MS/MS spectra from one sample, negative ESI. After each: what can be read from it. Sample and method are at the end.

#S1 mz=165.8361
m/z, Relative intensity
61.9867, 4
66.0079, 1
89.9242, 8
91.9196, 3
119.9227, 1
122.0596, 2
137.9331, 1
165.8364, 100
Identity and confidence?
Reads as inorganic or metal-containing ion. Confidence 0.80. tR 14.6 min. Energy setting: 40.

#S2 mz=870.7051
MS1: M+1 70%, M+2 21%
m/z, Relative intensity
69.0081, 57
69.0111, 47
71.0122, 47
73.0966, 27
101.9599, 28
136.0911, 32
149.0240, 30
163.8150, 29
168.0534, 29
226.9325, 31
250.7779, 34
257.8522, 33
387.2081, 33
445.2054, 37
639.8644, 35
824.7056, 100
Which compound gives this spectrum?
Ion formula probably C50H96NO10-. Some main peaks are unassigned, so the spectrum may be mixed. tR 14.6 min. Energy setting: 40.

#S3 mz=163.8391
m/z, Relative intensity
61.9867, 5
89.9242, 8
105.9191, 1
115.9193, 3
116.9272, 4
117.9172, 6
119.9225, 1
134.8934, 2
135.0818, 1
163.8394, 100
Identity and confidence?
Reads as inorganic or metal-containing ion. Confidence 0.80. tR 14.6 min. Energy setting: 40.

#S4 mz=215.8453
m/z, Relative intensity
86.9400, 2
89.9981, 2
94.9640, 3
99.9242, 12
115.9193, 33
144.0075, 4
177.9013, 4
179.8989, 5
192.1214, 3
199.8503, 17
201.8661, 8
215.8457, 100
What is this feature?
Reads as inorganic or metal-containing ion. Confidence 0.80. tR 14.6 min. Energy setting: 40.

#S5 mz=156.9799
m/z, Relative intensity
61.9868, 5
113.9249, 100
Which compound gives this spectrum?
Reads as inorganic or metal-containing ion. Confidence 0.80. tR 14.6 min. Energy setting: 40.

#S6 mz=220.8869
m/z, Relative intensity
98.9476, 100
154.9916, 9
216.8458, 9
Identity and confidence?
Reads as inorganic or metal-containing ion. Confidence 0.80. tR 14.5 min. Energy setting: 40.

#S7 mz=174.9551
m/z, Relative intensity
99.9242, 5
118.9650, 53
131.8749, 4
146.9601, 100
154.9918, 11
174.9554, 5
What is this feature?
Likely calcium adduct ion: CaC3H3O6-. Confidence 0.89. tR 14.6 min. Energy setting: 40.

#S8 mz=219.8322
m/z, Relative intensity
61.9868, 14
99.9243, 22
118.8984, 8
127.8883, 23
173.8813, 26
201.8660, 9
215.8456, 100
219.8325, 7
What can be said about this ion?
Reads as inorganic or metal-containing ion. Confidence 0.80. tR 14.6 min. Energy setting: 40.

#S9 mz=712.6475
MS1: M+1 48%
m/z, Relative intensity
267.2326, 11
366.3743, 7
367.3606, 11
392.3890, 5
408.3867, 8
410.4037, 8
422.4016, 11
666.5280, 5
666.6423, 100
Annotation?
Ion formula C43H86NO6-; adduct and structure open. tR 14.5 min. Energy setting: 40.

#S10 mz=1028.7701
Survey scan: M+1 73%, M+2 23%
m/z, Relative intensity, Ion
78.9575, 32, 
96.9680, 4, 
152.9949, 8, C3H6O5P-
255.2328, 10, C16H31O2-
283.2433, 6, C21H31-
283.2671, 32, 
327.2333, 47, C22H31O2-
713.4964, 2, 
718.5385, 5, C39H77NO8P-
1028.7697, 100, C61H107NO9P- (precursor)
Annotation?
Ion C61H107NO9P-, likely [M-H]- of C61H108NO9P; structure open. Likely class: Glycerophospholipids. Confidence 0.90. tR 14.6 min. Energy setting: 40.
Candidates for C61H108NO9P [M-H]-, with the chance of each: 24% CCC=CCC=CCC=CCC=CCC=CCC=CCCC(=O)OC(COC(=O)CCCCCCCCCCCCCCC)COP(=O)(O)OCCNC(=O)CCCCCCCCCCCCCCCCC; 14% CCC=CCC=CCC=CCC=CCC=CCC=CCCC(=O)OC(COC(=O)CCCCCCCCCCCCCCCCC)COP(=O)(O)OCCNC(=O)CCCCCCCCCCCCCCC; 7% CCC=CCC=CCC=CCC=CCC=CCC=CCCC(=O)OCC(COP(=O)(O)OCCNC(=O)CCCCCCCCCCCCCCCCC)OC(=O)CCCCCCCCCCCCCCC; 6% CCC=CCC=CCC=CCC=CCC=CCC=CCCC(=O)OCC(COP(=O)(O)OCCNC(=O)CCCCCCC)OC(=O)CCCCCCCCCCCCCCCCCCCCCCCCC; 4% CCC=CCC=CCC=CCC=CCC=CCC=CCCC(=O)OCC(COP(=O)(O)OCCNC(=O)CCCCCCCCC)OC(=O)CCCCCCCCCCCCCCCCCCCCCCC; 45% other

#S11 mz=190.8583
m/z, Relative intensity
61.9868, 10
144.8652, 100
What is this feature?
Reads as inorganic or metal-containing ion. Confidence 0.80. tR 14.6 min. Energy setting: 40.

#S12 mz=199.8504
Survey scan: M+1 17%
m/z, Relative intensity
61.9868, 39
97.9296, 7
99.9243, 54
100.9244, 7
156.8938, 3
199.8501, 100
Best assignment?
Reads as inorganic or metal-containing ion. Confidence 0.80. tR 14.5 min. Energy setting: 40.

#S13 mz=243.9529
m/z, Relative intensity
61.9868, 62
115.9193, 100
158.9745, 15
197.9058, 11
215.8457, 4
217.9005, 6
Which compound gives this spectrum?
Reads as inorganic or metal-containing ion. Confidence 0.80. The spectrum may be mixed. tR 14.6 min. Energy setting: 40.

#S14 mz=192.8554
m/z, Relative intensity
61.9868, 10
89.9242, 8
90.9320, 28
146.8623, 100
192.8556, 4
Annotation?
Reads as inorganic or metal-containing ion. Confidence 0.80. tR 14.6 min. Energy setting: 40.

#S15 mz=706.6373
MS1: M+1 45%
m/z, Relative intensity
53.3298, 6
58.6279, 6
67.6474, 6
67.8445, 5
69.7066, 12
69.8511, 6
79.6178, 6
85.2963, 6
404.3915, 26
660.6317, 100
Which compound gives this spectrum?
Ion formula C44H84NO5-; adduct and structure open. tR 14.5 min. Energy setting: 40.

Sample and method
Species: Mus musculus
Instrument: Thermo Q Exactive Plus Orbitrap
Study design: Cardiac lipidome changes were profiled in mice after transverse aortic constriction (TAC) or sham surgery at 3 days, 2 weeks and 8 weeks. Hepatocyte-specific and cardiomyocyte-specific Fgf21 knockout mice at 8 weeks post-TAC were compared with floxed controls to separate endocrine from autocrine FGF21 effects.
Method: negative ion mode, reversed phase C18
Genotype: Fgf21 floxed control (wild type)
Treatment: transverse aortic constriction
Time: 2 weeks post-surgery
Material: heart
Project: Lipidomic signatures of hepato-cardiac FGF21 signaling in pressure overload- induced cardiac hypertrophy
